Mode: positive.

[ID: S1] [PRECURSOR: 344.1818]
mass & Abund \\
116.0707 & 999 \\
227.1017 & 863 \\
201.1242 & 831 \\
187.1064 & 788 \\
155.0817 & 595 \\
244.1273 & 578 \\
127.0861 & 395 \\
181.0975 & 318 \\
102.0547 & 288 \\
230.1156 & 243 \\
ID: Ion formula probably C15H26N3O6+. tR 2.2 min.
Peak assignments: m/z 102.0547 C4H8NO2+ | m/z 116.0707 C5H10NO2+ | m/z 127.0861 C6H11N2O+ | m/z 155.0817 C7H11N2O2+ | m/z 181.0975 C9H13N2O2+ | m/z 187.1064 C8H15N2O3+ | m/z 201.1242 C12H15N3+• | m/z 227.1017 C10H15N2O4+ | m/z 230.1156 C14H16NO2+ | m/z 244.1273 C10H18N3O4+

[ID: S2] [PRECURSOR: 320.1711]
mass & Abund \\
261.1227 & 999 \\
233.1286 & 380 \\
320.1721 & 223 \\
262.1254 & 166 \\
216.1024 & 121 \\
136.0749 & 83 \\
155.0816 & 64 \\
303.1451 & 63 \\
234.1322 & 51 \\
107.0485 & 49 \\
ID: [M+H]+ of C15H21N5O3; a weak lead is N=C(N)NCCCC1NC(=O)C(Cc2ccc(O)cc2)NC1=O or something close to it. tR 1.8 min.
Possible structures for C15H21N5O3 [M+H]+ (probability): 67% N=C(N)NCCCC1NC(=O)C(Cc2ccc(O)cc2)NC1=O | 33% other
Peak assignments: m/z 107.0485 C7H7O+ | m/z 136.0749 C8H10NO+ | m/z 155.0816 C7H11N2O2+ | m/z 216.1024 C13H14NO2+ | m/z 233.1286 C13H17N2O2+ (loss of C2H5N3O) | m/z 261.1227 C14H17N2O3+ (loss of CH5N3) | m/z 303.1451 C15H19N4O3+ (loss of NH3) | m/z 320.1721 C15H22N5O3+ precursor

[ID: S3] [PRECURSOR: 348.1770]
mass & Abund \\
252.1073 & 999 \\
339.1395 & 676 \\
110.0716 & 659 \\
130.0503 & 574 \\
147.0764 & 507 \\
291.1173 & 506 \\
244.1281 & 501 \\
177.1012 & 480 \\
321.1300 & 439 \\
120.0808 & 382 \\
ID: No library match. No confident formula. Small ions: 130.0503 C5H8NO3+, 120.0808 C8H10N+. Commonly read as 120.0808 (phenylalanine immonium), though other structures fit. tR 2.7 min.

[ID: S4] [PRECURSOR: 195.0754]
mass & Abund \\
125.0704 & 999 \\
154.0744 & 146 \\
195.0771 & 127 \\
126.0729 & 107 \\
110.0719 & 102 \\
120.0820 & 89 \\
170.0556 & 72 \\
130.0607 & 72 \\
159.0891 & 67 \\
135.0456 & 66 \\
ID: Ion C9H11N2O3+, likely [M+H]+ of C9H10N2O3; structure open. This scan alone may not settle the call. tR 2.0 min.
Peak assignments: m/z 125.0704 C6H9N2O+ (loss of C3H2O2) | m/z 195.0771 C9H11N2O3+ precursor

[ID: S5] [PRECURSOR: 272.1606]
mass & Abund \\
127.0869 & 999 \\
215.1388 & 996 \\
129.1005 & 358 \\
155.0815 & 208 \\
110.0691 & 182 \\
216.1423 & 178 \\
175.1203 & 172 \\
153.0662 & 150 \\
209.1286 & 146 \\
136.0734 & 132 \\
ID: Ion C12H22N3O4+, likely [M+H]+ of C12H21N3O4; structure open. This scan alone may not settle the call. tR 1.9 min.
Possible structures for C12H21N3O4 [M+H]+ (probability): 17% Gly-Pro-Val, CC(C)C(NC(=O)C1CCCN1C(=O)CN)C(=O)O | 83% other
Peak assignments: m/z 127.0869 C6H11N2O+ | m/z 153.0662 C7H9N2O2+ | m/z 155.0815 C7H11N2O2+ | m/z 209.1286 C11H17N2O2+ (loss of CH5NO2) | m/z 215.1388 C10H19N2O3+ (loss of C2H3NO)

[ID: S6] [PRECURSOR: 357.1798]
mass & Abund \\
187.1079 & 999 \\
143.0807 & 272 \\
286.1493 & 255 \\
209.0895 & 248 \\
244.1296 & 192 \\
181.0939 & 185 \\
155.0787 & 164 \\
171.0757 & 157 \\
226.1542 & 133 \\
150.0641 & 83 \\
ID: Ion formula probably C20H25N2O4+. tR 1.5 min.
Peak assignments: m/z 143.0807 C6H11N2O2+ | m/z 171.0757 C7H11N2O3+ | m/z 187.1079 C8H15N2O3+

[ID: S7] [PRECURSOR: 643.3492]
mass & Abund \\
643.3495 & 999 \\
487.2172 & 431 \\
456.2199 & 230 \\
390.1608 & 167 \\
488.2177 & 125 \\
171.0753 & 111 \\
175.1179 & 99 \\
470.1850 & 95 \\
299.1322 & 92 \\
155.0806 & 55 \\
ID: Ion formula probably C26H47N10O9+. tR 2.0 min.
Peak assignments: m/z 155.0806 C7H11N2O2+ | m/z 171.0753 C7H11N2O3+ | m/z 175.1179 C6H15N4O2+ | m/z 390.1608 C14H24N5O8+ | m/z 470.1850 C19H28N5O9+ | m/z 643.3495 C26H47N10O9+ precursor

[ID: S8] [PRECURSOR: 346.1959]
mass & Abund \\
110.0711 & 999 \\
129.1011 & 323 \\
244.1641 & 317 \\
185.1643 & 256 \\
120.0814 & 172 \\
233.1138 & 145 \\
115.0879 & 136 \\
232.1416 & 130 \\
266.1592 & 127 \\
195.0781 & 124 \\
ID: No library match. Formula candidates: C15H28N3O6+ 0.18. Small ions: 120.0814 C8H10N+. Commonly read as 120.0814 (phenylalanine immonium), though other structures fit. tR 2.4 min.

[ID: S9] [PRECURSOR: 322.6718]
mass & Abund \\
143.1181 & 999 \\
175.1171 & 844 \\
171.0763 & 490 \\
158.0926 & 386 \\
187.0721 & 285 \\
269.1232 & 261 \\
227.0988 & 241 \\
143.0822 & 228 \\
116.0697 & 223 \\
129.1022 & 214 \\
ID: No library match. No confident formula. Small ions: 116.0697 C5H10NO2+. tR 2.2 min.

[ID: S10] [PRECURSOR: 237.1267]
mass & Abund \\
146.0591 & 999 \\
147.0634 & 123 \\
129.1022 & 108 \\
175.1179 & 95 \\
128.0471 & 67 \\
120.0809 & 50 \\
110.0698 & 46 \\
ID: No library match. No confident formula. Small ions: 129.1022 C6H13N2O+. tR 1.9 min.

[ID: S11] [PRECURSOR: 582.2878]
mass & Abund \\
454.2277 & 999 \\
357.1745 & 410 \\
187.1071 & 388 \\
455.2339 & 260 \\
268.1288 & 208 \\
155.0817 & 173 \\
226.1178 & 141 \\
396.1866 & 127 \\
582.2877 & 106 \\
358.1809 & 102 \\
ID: Ion C25H40N7O9+, likely [M+H]+ of C25H39N7O9; structure open. tR 2.4 min.
Possible structures for C25H39N7O9 [M+H]+ (probability): 16% CC(N)C(=O)NCC(=O)N1CCCC1C(=O)N1CC(O)CC1C(=O)NCC(=O)N1CCCC1C(=O)NC(C)C(=O)O (in silico) | 84% other
Peak assignments: m/z 155.0817 C7H11N2O2+ | m/z 187.1071 C8H15N2O3+ | m/z 226.1178 C10H16N3O3+ | m/z 357.1745 C15H25N4O6+ | m/z 396.1866 C17H26N5O6+ | m/z 454.2277 C20H32N5O7+ | m/z 582.2877 C25H40N7O9+ precursor

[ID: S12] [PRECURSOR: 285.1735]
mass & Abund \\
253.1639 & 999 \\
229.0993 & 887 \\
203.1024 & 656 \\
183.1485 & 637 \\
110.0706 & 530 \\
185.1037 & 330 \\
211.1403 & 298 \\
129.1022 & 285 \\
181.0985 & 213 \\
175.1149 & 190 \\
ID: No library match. No confident formula. Small ions: 129.1022 C6H13N2O+. tR 2.1 min.

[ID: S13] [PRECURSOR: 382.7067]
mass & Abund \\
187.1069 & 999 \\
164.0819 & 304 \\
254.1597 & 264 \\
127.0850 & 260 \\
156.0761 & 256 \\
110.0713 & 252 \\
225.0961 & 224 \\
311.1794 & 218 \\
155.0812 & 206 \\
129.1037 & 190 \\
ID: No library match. No confident formula. tR 2.1 min.

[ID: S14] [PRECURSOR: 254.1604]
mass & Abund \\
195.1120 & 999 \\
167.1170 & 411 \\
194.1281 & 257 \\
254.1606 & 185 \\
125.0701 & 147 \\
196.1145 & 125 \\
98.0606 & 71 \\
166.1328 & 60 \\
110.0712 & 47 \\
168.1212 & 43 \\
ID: [M+H]+ of C11H19N5O2; a weak lead is Verpacamide A, NC(N)=NCCCC1NC(=O)C2CCCN2C1=O or something close to it. Class: Carboxylic acids and derivatives. tR 1.3 min.
Possible structures for C11H19N5O2 [M+H]+ (probability): 59% Verpacamide A, NC(N)=NCCCC1NC(=O)C2CCCN2C1=O | 41% other
Peak assignments: m/z 98.0606 C5H8NO+ | m/z 110.0712 C5H8N3+ | m/z 125.0701 C6H9N2O+ | m/z 166.1328 C9H16N3+ (loss of C2H4N2O2) | m/z 167.1170 C9H15N2O+ (loss of C2H5N3O) | m/z 194.1281 C10H16N3O+ (loss of CH4N2O) | m/z 195.1120 C10H15N2O2+ (loss of CH5N3) | m/z 254.1606 C11H20N5O2+ precursor

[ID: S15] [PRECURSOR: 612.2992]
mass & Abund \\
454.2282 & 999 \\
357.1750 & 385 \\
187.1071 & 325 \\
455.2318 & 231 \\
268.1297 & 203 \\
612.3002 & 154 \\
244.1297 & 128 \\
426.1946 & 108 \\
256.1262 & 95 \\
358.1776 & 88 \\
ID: Ion formula probably C26H42N7O10+. tR 2.6 min.
Peak assignments: m/z 187.1071 C8H15N2O3+ | m/z 454.2282 C20H32N5O7+ | m/z 612.3002 C26H42N7O10+ precursor

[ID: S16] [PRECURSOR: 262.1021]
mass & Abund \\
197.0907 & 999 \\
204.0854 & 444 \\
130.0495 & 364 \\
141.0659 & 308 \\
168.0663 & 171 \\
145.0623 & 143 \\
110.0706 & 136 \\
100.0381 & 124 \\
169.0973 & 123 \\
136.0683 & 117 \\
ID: Ion C9H16N3O6+, likely [M+H]+ of C9H15N3O6; structure open. tR 1.5 min.
Possible structures for C9H15N3O6 [M+H]+ (probability): 7% aspartylglutamine, NC(=O)CCC(NC(=O)C(N)CC(=O)O)C(=O)O | 5% gamma-Glutamylasparagine, NC(=O)CC(NC(=O)CCC(N)C(=O)O)C(=O)O | 88% other
Peak assignments: m/z 100.0381 C4H6NO2+ | m/z 110.0706 C5H8N3+ | m/z 130.0495 C5H8NO3+ | m/z 141.0659 C6H9N2O2+ | m/z 145.0623 C8H7N3+• | m/z 169.0973 C8H13N2O2+ (loss of CH3NO4) | m/z 204.0854 C8H14NO5+ (loss of CH2N2O)

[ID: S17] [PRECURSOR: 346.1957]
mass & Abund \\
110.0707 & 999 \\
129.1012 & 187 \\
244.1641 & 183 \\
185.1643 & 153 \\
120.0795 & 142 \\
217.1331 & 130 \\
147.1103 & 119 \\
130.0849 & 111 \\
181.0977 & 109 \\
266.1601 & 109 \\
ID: Ion formula probably C15H28N3O6+. The call may need more than this one scan. tR 2.5 min.
Possible structures for C15H27N3O6 [M+H]+ (probability): 30% Glu-Val-Val, CC(C)C(NC(=O)C(NC(=O)C(N)CCC(=O)O)C(C)C)C(=O)O | 70% other
Peak assignments: m/z 110.0707 C5H8N3+ | m/z 120.0795 C8H10N+ | m/z 129.1012 C6H13N2O+ | m/z 130.0849 C6H12NO2+ | m/z 181.0977 C9H13N2O2+ | m/z 185.1643 C10H21N2O+ | m/z 217.1331 C13H17N2O+ | m/z 244.1641 C11H22N3O3+ | m/z 266.1601 C11H24NO6+ (loss of C4H4N2)

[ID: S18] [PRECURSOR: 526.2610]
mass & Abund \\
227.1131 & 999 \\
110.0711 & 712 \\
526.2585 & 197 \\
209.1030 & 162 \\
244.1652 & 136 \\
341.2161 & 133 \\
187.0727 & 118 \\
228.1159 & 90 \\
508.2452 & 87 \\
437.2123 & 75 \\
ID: [M+H]+ of C22H35N7O8; a weak lead is CC(C)CC(NC(=O)CNC(=O)C(N)CCC(=O)O)C(=O)NC(Cc1cnc[nH]1)C(=O)NC(C)C(=O)O or something close to it. Class: Polypeptides. tR 2.6 min.
Possible structures for C22H35N7O8 [M+H]+ (probability): 24% CC(C)CC(NC(=O)CNC(=O)C(N)CCC(=O)O)C(=O)NC(Cc1cnc[nH]1)C(=O)NC(C)C(=O)O | 3% CCC(C)C(NC(=O)CNC(=O)C(N)CCC(=O)O)C(=O)NC(Cc1cnc[nH]1)C(=O)NC(C)C(=O)O (in silico) | 73% other
Peak assignments: m/z 110.0711 C5H8N3+ | m/z 187.0727 C8H7N6+ | m/z 209.1030 C9H13N4O2+ | m/z 244.1652 C11H22N3O3+ | m/z 437.2123 C19H29N6O6+ (loss of C3H7NO2) | m/z 526.2585 C22H36N7O8+ precursor

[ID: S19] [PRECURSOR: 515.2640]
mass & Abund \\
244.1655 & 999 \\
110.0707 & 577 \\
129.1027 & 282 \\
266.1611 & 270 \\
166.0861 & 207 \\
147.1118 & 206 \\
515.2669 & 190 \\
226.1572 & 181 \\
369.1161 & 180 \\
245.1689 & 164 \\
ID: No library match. No confident formula. Small ions: 147.1118 C6H15N2O2+, 129.1027 C6H13N2O+. tR 2.6 min.

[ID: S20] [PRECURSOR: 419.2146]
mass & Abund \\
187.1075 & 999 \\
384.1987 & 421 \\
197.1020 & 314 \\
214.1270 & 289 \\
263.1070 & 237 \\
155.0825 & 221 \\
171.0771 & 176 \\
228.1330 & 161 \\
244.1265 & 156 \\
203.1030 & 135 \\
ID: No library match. No confident formula. tR 2.1 min.

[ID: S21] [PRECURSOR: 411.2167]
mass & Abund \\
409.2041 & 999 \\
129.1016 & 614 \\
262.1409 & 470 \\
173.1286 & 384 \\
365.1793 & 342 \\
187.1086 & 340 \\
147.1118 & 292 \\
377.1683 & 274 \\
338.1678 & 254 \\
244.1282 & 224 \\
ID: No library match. No confident formula. Small ions: 147.1118 C6H15N2O2+. tR 2.1 min.

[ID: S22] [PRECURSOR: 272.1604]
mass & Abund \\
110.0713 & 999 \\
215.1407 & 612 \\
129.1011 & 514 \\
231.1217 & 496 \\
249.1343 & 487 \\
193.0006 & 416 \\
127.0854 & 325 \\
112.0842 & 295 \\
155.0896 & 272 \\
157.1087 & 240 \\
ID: The ion is C12H22N3O4+. This scan alone may not settle the call. tR 2.1 min.

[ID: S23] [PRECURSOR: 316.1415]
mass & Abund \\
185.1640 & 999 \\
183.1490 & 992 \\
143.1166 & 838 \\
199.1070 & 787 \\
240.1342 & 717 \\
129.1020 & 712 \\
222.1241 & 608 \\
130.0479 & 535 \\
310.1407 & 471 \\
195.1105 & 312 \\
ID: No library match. Formula candidates: C13H23N3O4P+ 0.12. tR 1.9 min.

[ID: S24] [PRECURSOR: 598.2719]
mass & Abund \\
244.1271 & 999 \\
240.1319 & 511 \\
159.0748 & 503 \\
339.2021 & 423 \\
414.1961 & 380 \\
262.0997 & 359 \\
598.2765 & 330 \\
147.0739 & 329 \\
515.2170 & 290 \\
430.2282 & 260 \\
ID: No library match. No confident formula. tR 2.3 min.

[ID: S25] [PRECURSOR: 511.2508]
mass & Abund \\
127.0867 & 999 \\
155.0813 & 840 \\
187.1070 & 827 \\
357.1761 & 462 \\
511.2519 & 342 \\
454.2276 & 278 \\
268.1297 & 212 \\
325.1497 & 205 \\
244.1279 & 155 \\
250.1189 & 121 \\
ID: [M+H]+ of C22H34N6O8; a weak lead is CC(NC(=O)C1CCCN1C(=O)CNC(=O)C1CC(O)CN1C(=O)C1CCCN1C(=O)CN)C(=O)O or something close to it. Class: Polypeptides. tR 1.8 min.
Possible structures for C22H34N6O8 [M+H]+ (probability): 57% CC(NC(=O)C1CCCN1C(=O)CNC(=O)C1CC(O)CN1C(=O)C1CCCN1C(=O)CN)C(=O)O | 43% other
Peak assignments: m/z 127.0867 C6H11N2O+ | m/z 155.0813 C7H11N2O2+ | m/z 187.1070 C8H15N2O3+ | m/z 244.1279 C10H18N3O4+ | m/z 325.1497 C14H21N4O5+ | m/z 357.1761 C15H25N4O6+ | m/z 454.2276 C20H32N5O7+ (loss of C2H3NO) | m/z 511.2519 C22H35N6O8+ precursor

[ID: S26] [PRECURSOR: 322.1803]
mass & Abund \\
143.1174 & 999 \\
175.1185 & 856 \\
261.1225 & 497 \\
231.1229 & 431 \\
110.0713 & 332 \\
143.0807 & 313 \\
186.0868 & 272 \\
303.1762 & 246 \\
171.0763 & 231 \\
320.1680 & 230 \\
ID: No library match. No confident formula. Small ions: 143.0807 C6H11N2O2+. tR 1.9 min.

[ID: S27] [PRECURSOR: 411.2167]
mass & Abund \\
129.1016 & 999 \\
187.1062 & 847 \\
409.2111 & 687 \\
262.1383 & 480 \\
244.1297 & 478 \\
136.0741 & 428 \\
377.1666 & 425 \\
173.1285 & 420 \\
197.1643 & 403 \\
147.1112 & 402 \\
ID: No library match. No confident formula. Small ions: 147.1112 C6H15N2O2+. tR 2.1 min.

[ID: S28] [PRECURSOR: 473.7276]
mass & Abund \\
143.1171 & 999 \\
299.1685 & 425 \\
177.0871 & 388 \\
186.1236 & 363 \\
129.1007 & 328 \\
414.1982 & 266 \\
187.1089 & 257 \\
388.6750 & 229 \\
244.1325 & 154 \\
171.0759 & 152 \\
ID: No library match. No confident formula. tR 2.0 min.

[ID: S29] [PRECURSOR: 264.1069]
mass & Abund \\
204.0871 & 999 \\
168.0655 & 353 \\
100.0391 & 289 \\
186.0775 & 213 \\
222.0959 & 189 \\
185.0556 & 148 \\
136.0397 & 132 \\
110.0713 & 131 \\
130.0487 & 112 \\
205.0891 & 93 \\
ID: Ion C10H18NO7+, likely [M+H]+ of C10H17NO7; structure open. tR 1.4 min.
Peak assignments: m/z 100.0391 C4H6NO2+ | m/z 130.0487 C5H8NO3+ | m/z 136.0397 C7H6NO2+ | m/z 168.0655 C8H10NO3+ (loss of C2H8O4) | m/z 204.0871 C8H14NO5+ (loss of C2H4O2) | m/z 222.0959 C8H16NO6+ (loss of C2H2O)

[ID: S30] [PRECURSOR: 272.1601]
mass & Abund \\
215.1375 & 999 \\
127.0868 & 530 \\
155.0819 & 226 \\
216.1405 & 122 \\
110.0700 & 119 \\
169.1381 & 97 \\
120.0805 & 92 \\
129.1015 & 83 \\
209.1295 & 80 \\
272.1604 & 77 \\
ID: [M+H]+ of C12H21N3O4; a weak lead is Gly-Pro-Val, CC(C)C(NC(=O)C1CCCN1C(=O)CN)C(=O)O or something close to it. tR 1.9 min.
Possible structures for C12H21N3O4 [M+H]+ (probability): 61% Gly-Pro-Val, CC(C)C(NC(=O)C1CCCN1C(=O)CN)C(=O)O | 39% other
Peak assignments: m/z 110.0700 C5H8N3+ | m/z 120.0805 C8H10N+ | m/z 127.0868 C6H11N2O+ | m/z 129.1015 C6H13N2O+ | m/z 155.0819 C7H11N2O2+ | m/z 215.1375 C10H19N2O3+ (loss of C2H3NO) | m/z 272.1604 C12H22N3O4+ precursor

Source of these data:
Species: Cutibacterium acnes
MS platform: maXis
Preparation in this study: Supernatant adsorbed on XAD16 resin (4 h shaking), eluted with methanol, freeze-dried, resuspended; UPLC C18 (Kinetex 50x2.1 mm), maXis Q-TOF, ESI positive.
Treatment: monoculture
Method: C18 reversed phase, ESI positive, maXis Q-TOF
Material: culture supernatant XAD16 extract
Strain: KPA171202
Setting: anaerobic culture
Medium: BHI liquid medium
Data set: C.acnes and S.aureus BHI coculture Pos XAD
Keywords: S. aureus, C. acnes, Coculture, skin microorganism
